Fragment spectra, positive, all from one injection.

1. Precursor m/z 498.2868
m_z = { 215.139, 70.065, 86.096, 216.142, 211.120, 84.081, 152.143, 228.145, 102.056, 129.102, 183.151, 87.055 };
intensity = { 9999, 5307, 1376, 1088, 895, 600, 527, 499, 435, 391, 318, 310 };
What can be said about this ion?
Fragments with one fitting formula: 152.143 C10H18N+, 86.096 C5H12N+, 84.081 C5H10N+, 70.065 C4H8N+. Often a marker: 70.065 (proline immonium); isomers are possible. Observed at 441 s.

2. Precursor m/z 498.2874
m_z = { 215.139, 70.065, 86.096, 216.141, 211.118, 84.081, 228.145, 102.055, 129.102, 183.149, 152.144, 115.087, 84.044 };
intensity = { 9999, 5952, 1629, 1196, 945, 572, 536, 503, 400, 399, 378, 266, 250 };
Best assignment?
Ion formula probably C26H44NO6S+. This spectrum alone may not be enough to confirm it. Much of the strong signal is not assigned to this ion. Observed at 442 s.

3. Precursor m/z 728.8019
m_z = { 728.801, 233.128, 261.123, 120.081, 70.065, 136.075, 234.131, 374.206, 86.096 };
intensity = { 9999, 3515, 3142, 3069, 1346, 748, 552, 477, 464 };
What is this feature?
Fragments with one fitting formula: 120.081 C8H10N+, 86.096 C5H12N+, 70.065 C4H8N+. Often a marker: 120.081 (phenylalanine immonium), 70.065 (proline immonium); isomers are possible. Observed at 466 s.

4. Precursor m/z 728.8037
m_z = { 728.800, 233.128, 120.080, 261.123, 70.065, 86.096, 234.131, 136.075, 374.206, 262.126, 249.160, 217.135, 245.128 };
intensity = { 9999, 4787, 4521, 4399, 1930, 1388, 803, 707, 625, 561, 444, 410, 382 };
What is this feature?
Fragments with one fitting formula: 120.080 C8H10N+, 86.096 C5H12N+, 70.065 C4H8N+. Often a marker: 120.080 (phenylalanine immonium), 86.096 (leucine or isoleucine immonium), 70.065 (proline immonium); isomers are possible. Observed at 467 s.

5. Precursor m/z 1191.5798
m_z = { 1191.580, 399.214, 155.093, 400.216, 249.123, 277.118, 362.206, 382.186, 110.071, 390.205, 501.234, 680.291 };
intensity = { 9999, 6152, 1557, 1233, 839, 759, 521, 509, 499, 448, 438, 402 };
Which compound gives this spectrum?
Ion formula probably C60H79N12O14+. Confidence 0.57. Observed at 477 s.
Fragment ions: 110.071: C5H8N3+ | 155.093: C6H11N4O+ | 249.123: C13H17N2O3+ | 277.118: C14H17N2O4+ | 362.206: C15H24N9O2+ | 1191.580: precursor

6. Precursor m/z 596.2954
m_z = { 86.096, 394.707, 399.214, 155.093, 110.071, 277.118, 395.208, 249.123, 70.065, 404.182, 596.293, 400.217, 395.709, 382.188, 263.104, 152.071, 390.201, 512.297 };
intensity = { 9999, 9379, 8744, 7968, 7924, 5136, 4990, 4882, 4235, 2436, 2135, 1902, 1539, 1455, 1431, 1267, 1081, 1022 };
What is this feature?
Fragments with one fitting formula: 155.093 C6H11N4O+, 152.071 C8H10NO2+, 110.071 C5H8N3+, 86.096 C5H12N+, 70.065 C4H8N+. Often a marker: 110.071 (histidine immonium), 86.096 (leucine or isoleucine immonium), 70.065 (proline immonium); isomers are possible. Observed at 478 s.

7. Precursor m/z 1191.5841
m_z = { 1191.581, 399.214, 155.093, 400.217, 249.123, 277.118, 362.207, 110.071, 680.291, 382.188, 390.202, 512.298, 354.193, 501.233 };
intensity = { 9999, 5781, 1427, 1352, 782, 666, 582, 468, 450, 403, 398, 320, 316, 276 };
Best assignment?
Ion formula probably C60H79N12O14+. Confidence 0.57. Observed at 479 s.
Fragment ions: 110.071: C5H8N3+ | 155.093: C6H11N4O+ | 249.123: C13H17N2O3+ | 354.193: C19H24N5O2+ | 362.207: C19H28N3O4+ | 382.188: C20H24N5O3+ | 390.202: C20H28N3O5+ | 1191.581: precursor

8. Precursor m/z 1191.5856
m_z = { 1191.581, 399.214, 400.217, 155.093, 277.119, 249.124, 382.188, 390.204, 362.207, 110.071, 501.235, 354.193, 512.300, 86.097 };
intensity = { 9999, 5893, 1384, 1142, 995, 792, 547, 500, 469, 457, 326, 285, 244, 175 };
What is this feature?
Ion formula probably C60H79N12O14+. Confidence 0.57. Observed at 480 s.
Fragment ions: 110.071: C5H8N3+ | 155.093: C6H11N4O+ | 249.124: C13H17N2O3+ | 354.193: C19H24N5O2+ | 382.188: C20H24N5O3+ | 399.214: C20H27N6O3+ | 1191.581: precursor

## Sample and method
Organism or sample type: Orbicella faveolata
Mass spectrometer: impact II
Preparation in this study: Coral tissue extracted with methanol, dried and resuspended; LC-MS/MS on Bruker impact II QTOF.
Material: coral tissue extract
Treatment: amoxicillin and epoxy
Health: healthy (SCTLD absent)
Setting: ECA
Time: Winter
Data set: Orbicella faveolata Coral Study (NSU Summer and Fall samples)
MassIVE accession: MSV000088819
